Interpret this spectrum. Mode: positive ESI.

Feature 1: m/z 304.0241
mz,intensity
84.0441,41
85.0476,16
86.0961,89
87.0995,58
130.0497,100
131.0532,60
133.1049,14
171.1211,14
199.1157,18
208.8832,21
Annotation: By mass alone: 130.0497 C5H8NO3+, 86.0961 C5H12N+, 84.0441 C4H6NO+. Elutes at 211 s.

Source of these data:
Species: Amycolatopsis japonicum
Instrument: Orbitrap ID-X
Preparation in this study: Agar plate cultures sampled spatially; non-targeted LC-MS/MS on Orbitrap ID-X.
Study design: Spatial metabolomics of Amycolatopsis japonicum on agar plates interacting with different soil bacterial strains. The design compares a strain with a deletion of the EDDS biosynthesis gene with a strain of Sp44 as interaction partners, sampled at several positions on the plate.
Setting: agar plate
Dataset: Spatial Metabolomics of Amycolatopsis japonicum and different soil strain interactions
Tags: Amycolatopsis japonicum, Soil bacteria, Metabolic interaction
